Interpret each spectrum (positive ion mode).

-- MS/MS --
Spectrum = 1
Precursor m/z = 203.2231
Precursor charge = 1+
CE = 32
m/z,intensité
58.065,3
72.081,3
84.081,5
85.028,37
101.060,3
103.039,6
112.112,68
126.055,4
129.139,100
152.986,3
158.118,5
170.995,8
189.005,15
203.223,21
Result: C10H26N4, seen as [M+H]+; assigned to Spermine, NCCCNCCCCNCCCN. It comes off at 173 s.

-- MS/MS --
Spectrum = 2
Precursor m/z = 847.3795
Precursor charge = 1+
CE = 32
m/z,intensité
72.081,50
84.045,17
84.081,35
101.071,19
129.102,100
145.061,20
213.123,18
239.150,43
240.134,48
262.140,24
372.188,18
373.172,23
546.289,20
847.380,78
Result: Ion C33H55N10O16+, likely [M+H]+ of C33H54N10O16; structure open. Class: Carboxylic acids and derivatives. Confidence 0.85. It comes off at 174 s.
Peaks:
  72.081 C4H10N+
  84.045 C4H6NO+
  84.081 C5H10N+
  101.071 C4H9N2O+
  129.102 C6H13N2O+
  145.061 C5H9N2O3+
  213.123 C10H17N2O3+
  239.150 C11H19N4O2+
  240.134 C11H18N3O3+
  262.140 C10H20N3O5+
  847.380 precursor

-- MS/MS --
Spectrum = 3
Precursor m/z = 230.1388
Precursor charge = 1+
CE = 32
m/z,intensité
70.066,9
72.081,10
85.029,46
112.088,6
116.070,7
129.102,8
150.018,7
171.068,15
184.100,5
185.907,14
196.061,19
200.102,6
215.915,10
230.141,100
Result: Low-mass fragments fit 116.070 C5H10NO2+, 85.029 C4H5O2+, 72.081 C4H10N+, 70.066 C4H8N+. Possible markers: 70.066 (proline immonium). The spectrum may be mixed. It comes off at 175 s.

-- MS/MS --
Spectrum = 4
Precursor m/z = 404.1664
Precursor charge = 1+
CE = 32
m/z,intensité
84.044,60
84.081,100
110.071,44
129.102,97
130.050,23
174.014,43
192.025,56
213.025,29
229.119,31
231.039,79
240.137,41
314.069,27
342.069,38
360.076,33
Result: Low-mass fragments fit 130.050 C5H8NO3+, 129.102 C6H13N2O+, 110.071 C5H8N3+, 84.081 C5H10N+, 84.044 C4H6NO+. Possible markers: 110.071 (histidine immonium), 84.081 (lysine or pipecolate immonium), 84.044 (glutamate or glutamine fragment). The spectrum may be mixed. It comes off at 176 s.

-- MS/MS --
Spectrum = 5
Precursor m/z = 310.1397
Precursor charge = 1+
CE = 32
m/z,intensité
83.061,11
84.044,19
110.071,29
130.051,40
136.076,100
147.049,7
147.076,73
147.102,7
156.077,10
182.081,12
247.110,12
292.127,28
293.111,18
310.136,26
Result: Likely tyrosylglutamine, NC(=O)CCC(NC(=O)C(N)Cc1ccc(O)cc1)C(=O)O or a close isomer (C14H19N3O5, [M+H]+). Class: Carboxylic acids and derivatives. Confidence 0.74. It comes off at 176 s.
Chance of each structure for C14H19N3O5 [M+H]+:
  tyrosylglutamine, NC(=O)CCC(NC(=O)C(N)Cc1ccc(O)cc1)C(=O)O (0.74)
  not listed (0.26)
Peaks:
  83.061 C4H7N2+
  84.044 C4H6NO+
  110.071 C5H8N3+
  130.051 C5H8NO3+
  136.076 C8H10NO+
  147.076 C5H11N2O3+
  147.102 C7H15O3+
  156.077 C6H10N3O2+
  182.081 C9H12NO3+

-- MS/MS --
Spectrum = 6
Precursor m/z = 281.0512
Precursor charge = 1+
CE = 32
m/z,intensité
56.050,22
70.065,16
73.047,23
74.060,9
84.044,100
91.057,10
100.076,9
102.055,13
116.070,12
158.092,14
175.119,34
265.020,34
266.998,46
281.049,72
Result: Reads as siloxane background ion. A better scan would help confirm this. Confidence 0.93. The spectrum may be mixed. It comes off at 176 s.

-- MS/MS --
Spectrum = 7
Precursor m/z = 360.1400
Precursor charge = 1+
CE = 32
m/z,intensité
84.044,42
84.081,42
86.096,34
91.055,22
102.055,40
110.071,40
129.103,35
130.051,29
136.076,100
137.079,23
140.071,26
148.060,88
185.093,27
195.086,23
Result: Tentative composition C14H22N3O8+. Confidence 0.58. The spectrum may be mixed. It comes off at 179 s.
Peaks:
  84.044 C4H6NO+
  84.081 C5H10N+
  86.096 C5H12N+
  91.055 C7H7+
  102.055 C4H8NO2+
  110.071 C5H8N3+
  129.103 C6H13N2O+
  130.051 C5H8NO3+
  136.076 C8H10NO+
  140.071 C7H10NO2+
  148.060 C5H10NO4+
  185.093 C8H13N2O3+
  195.086 C7H15O6+

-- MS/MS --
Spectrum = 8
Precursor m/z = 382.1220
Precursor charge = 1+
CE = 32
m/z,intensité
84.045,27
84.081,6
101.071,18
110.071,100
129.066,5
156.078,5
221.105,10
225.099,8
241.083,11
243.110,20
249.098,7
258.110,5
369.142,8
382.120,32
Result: Ion C14H21N3NaO8+, likely [M+Na]+ of C14H21N3O8; structure open. A better scan would help confirm this. Confidence 0.92. The spectrum may be mixed. It comes off at 179 s.
Chance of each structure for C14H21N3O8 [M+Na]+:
  CC(O)C(NC(=O)C1CCC(=O)N1)C(=O)NC(CCC(=O)O)C(=O)O (in silico) (0.14)
  CC=C(NC(=O)C(NC=O)C(C)O)C(=O)NC(CCC(=O)O)C(=O)O (in silico) (0.03)
  not listed (0.83)
Peaks:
  84.045 C4H6NO+
  84.081 C5H10N+
  101.071 C4H9N2O+
  110.071 C5H8N3+
  129.066 C5H9N2O2+
  156.078 C9H11NNa+
  241.083 C13H14NaO3+
  243.110 C12H16N2NaO2+
  258.110 C13H17NNaO3+
  382.120 precursor

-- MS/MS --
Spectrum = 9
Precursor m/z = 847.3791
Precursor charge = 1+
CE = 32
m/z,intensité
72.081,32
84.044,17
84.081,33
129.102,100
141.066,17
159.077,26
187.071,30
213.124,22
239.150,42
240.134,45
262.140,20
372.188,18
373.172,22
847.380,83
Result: Ion C33H55N10O16+, likely [M+H]+ of C33H54N10O16; structure open. Class: Carboxylic acids and derivatives. Confidence 0.84. It comes off at 179 s.
Peaks:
  72.081 C4H10N+
  84.044 C4H6NO+
  84.081 C5H10N+
  129.102 C6H13N2O+
  141.066 C6H9N2O2+
  159.077 C6H11N2O3+
  187.071 C7H11N2O4+
  213.124 C10H17N2O3+
  239.150 C11H19N4O2+
  240.134 C11H18N3O3+
  262.140 C10H20N3O5+
  847.380 precursor

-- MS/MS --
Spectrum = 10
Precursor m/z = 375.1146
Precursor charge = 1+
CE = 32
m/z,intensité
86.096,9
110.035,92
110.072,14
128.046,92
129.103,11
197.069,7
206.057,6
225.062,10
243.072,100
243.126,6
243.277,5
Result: Likely Nc1c(C(=O)NC(CC(=O)O)C(=O)O)ncn1C1OC(CO)C(O)C1O (C13H18N4O9, [M+H]+). Class: Purine nucleosides. Confidence 0.73. It comes off at 180 s.
Chance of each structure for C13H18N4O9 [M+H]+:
  Nc1c(C(=O)NC(CC(=O)O)C(=O)O)ncn1C1OC(CO)C(O)C1O (0.73)
  not listed (0.27)
Peaks:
  86.096 C5H12N+
  110.035 C4H4N3O+
  110.072 C5H8N3+
  128.046 C4H6N3O2+
  129.103 C6H13N2O+
  206.057 C9H8N3O3+
  225.062 C8H9N4O4+
  243.072 C8H11N4O5+ from *n1cnc(C(=O)NC(CC(=O)O)C(=O)O)c1N

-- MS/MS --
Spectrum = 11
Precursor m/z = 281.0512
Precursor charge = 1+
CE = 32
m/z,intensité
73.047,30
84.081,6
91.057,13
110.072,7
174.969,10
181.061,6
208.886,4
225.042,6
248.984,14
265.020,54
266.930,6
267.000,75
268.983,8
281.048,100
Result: Reads as siloxane background ion. Confidence 0.95. It comes off at 181 s.

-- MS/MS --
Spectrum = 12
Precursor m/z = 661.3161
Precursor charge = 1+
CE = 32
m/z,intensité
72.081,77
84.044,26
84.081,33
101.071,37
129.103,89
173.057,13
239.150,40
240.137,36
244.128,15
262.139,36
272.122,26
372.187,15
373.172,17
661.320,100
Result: Low-mass fragments fit 129.103 C6H13N2O+, 101.071 C4H9N2O+, 84.081 C5H10N+, 84.044 C4H6NO+, 72.081 C4H10N+. Possible markers: 84.081 (lysine or pipecolate immonium), 84.044 (glutamate or glutamine fragment). Formula candidates: C24H50N6O13P+, score 0.30. It comes off at 181 s.

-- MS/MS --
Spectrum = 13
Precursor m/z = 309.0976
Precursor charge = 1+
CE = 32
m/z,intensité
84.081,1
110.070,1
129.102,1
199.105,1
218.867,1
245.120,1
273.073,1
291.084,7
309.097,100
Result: Low-mass fragments fit 129.102 C6H13N2O+, 84.081 C5H10N+. It comes off at 185 s.

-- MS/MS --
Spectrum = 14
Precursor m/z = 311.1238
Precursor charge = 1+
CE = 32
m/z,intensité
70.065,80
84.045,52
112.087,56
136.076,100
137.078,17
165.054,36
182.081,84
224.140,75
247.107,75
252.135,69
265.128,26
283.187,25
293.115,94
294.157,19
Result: Likely alpha-Glutamyl-Tyrosine, NC(CCC(=O)O)C(=O)NC(Cc1ccc(O)cc1)C(=O)O or a close isomer (C14H18N2O6, [M+H]+). It comes off at 185 s.

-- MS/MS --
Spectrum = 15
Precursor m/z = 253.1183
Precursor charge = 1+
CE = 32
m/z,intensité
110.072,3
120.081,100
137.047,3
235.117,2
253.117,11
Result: Likely H-Phe-Ser-OH, NC(Cc1ccccc1)C(=O)NC(CO)C(=O)O or a close isomer (C12H16N2O4, [M+H]+). Class: Carboxylic acids and derivatives. Confidence 0.72. It comes off at 186 s.
Chance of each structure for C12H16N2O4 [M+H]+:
  H-Phe-Ser-OH, NC(Cc1ccccc1)C(=O)NC(CO)C(=O)O (0.72)
  not listed (0.28)
Peaks:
  120.081 C8H10N+
  253.117 precursor

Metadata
Instrument: Thermo Q Exactive HF-X Orbitrap
Run type: pooled QC
Run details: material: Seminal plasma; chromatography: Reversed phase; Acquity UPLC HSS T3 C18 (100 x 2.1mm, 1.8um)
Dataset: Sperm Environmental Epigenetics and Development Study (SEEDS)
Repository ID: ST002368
